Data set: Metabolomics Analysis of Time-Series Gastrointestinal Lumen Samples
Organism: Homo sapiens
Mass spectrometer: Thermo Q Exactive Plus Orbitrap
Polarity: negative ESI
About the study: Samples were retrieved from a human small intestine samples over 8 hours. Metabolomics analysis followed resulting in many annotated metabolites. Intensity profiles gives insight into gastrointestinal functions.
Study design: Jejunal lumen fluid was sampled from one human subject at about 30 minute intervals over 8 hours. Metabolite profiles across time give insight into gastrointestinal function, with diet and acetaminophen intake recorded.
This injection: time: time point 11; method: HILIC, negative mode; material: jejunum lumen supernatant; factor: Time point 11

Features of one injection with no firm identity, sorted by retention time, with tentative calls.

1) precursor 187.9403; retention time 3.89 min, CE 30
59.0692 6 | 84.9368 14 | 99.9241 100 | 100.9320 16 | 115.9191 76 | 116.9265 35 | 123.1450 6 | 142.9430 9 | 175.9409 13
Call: Likely inorganic or metal-containing ion.

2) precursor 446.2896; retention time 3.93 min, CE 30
74.0231 44 [C2H4NO2-] | 402.2993 2 [C25H40NO3- (CO2 lost)] | 446.2893 100 [C26H40NO5- (precursor)]
Call: Ion formula probably C26H40NO5-.
Chance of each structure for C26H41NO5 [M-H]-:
  7-oxo-glycolithocholate, CC(CCC(=O)NCC(=O)O)C1CCC2C3C(=O)CC4CC(O)CCC4(C)C3CCC12C: 0.21
  CC(CCC(=O)NCC(=O)O)C1CCC2C3CCC4CC(=O)CCC4(C)C3CC(O)C12C (in silico): 0.04
  none of these: 0.75

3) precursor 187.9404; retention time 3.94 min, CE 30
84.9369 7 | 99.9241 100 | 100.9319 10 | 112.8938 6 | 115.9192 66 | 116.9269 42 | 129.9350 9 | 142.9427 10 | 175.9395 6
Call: Likely inorganic or metal-containing ion.

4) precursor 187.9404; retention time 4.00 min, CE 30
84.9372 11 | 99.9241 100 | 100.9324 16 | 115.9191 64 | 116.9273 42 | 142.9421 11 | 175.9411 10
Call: Likely inorganic or metal-containing ion.

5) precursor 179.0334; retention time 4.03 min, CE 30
52.0028 2 | 87.9197 2 | 96.1097 2 | 135.0435 100 [C8H7O2- (CO2 lost)] | 179.0336 37 [C9H7O4- (precursor)]
Call: Ion C9H7O4-, likely [M-H]- of C9H8O4; structure open.
Chance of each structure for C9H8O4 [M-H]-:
  Caffeic acid, O=C(O)C=Cc1ccc(O)c(O)c1: 0.34
  2,3-Dihydroxycinnamic acid, O=C(O)C=Cc1cccc(O)c1O: 0.06
  COC(=O)c1ccc(C(=O)O)cc1: 0.06
  none of these: 0.54

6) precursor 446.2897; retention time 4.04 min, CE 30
74.0231 40 [C2H4NO2-] | 145.1093 1 | 193.0494 1 | 197.7714 4 | 206.1596 1 | 304.2103 1 | 402.3008 1 | 446.2894 100 [C26H40NO5- (precursor)]
Call: Ion formula probably C26H40NO5-.
Chance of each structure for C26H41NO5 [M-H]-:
  7-oxo-glycolithocholate, CC(CCC(=O)NCC(=O)O)C1CCC2C3C(=O)CC4CC(O)CCC4(C)C3CCC12C: 0.21
  CC(CCC(=O)NCC(=O)O)C1CCC2C3CCC4CC(=O)CCC4(C)C3CC(O)C12C (in silico): 0.04
  none of these: 0.75

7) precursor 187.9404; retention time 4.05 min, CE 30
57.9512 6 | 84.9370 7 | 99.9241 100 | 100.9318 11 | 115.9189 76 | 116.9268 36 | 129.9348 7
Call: Likely inorganic or metal-containing ion.

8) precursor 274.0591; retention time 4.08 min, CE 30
54.9292 4 | 82.0282 4 [C4H4NO-] | 125.8386 4 | 127.0504 5 [C5H7N2O2-] | 167.0802 4 | 199.9677 7 | 238.0819 100 [C10H12N3O4- (HCl lost)]
Call: [M+Cl]- of C10H13N3O4; a weak lead is N-(2,6-dioxopiperidin-3-yl)-5-oxopyrrolidine-2-carboxamide, O=C1CCC(NC(=O)C2CCC(=O)N2)C(=O)N1 or something close to it. Class: Carboxylic acids and derivatives.
Chance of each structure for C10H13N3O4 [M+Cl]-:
  N-(2,6-dioxopiperidin-3-yl)-5-oxopyrrolidine-2-carboxamide, O=C1CCC(NC(=O)C2CCC(=O)N2)C(=O)N1: 0.61
  none of these: 0.39

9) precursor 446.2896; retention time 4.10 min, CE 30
53.0679 1 | 73.0773 1 | 74.0231 44 [C2H4NO2-] | 374.3077 1 | 446.2897 100 [C26H40NO5- (precursor)]
Call: Ion C26H40NO5-, likely [M-H]- of C26H41NO5; structure open.
Chance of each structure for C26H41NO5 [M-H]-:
  7-oxo-glycolithocholate, CC(CCC(=O)NCC(=O)O)C1CCC2C3C(=O)CC4CC(O)CCC4(C)C3CCC12C: 0.47
  none of these: 0.53

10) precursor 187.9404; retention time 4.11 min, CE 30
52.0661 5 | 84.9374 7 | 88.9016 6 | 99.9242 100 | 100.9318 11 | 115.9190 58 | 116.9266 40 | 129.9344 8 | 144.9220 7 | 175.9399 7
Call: Likely inorganic or metal-containing ion.

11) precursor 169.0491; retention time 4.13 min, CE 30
63.0037 3 | 88.0433 3 | 97.0277 38 [C5H5O2- (C3H4O2 lost)] | 125.0591 53 [C7H9O2- (CO2 lost)] | 132.8665 18 | 134.8635 60 | 151.0385 33 [C8H7O3- (H2O lost)] | 169.0490 100 [C8H9O4- (precursor)]
Call: Ion C8H9O4-, likely [M-H]- of C8H10O4; structure open.
Chance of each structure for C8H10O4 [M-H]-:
  cyclohex-4-ene-1,2-dicarboxylic acid, O=C(O)C1CC=CCC1C(=O)O: 0.08
  Ficifuranone B, CC1=C(CCC(=O)O)COC1=O: 0.06
  none of these: 0.86

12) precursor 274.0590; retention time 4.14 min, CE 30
52.0704 4 | 63.9856 4 | 75.8774 3 | 82.0279 14 [C4H4NO-] | 98.1025 4 | 124.9041 4 | 199.9714 14 | 238.0824 100 [C10H12N3O4- (HCl lost)]
Call: [M+Cl]- of C10H13N3O4; a weak lead is N-(2,6-dioxopiperidin-3-yl)-5-oxopyrrolidine-2-carboxamide, O=C1CCC(NC(=O)C2CCC(=O)N2)C(=O)N1 or something close to it. Class: Carboxylic acids and derivatives.
Chance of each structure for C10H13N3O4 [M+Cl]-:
  N-(2,6-dioxopiperidin-3-yl)-5-oxopyrrolidine-2-carboxamide, O=C1CCC(NC(=O)C2CCC(=O)N2)C(=O)N1: 0.59
  none of these: 0.41

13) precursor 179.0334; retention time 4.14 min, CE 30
135.0434 100 [C8H7O2- (CO2 lost)] | 152.9224 1 | 159.9863 2 | 179.0336 32 [C9H7O4- (precursor)]
Call: Ion C9H7O4-, likely [M-H]- of C9H8O4; structure open.
Chance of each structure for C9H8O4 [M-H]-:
  Caffeic acid, O=C(O)C=Cc1ccc(O)c(O)c1: 0.34
  2,3-Dihydroxycinnamic acid, O=C(O)C=Cc1cccc(O)c1O: 0.04
  none of these: 0.62

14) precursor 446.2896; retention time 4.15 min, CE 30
74.0231 42 [C2H4NO2-] | 87.8973 1 | 177.0597 1 | 197.7782 7 | 304.2124 2 [C15H30NO5-] | 402.2977 2 [C25H40NO3- (CO2 lost)] | 446.2894 100 [C26H40NO5- (precursor)]
Call: Ion C26H40NO5-, likely [M-H]- of C26H41NO5; structure open. Class: Steroids and steroid derivatives.

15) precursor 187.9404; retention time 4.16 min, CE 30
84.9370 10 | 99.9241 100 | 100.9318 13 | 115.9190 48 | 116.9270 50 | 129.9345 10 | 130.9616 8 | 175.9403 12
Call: Likely inorganic or metal-containing ion.

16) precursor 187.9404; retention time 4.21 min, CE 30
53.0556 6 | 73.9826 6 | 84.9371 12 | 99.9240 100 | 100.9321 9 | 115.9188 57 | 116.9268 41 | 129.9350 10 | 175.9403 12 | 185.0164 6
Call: Likely inorganic or metal-containing ion.
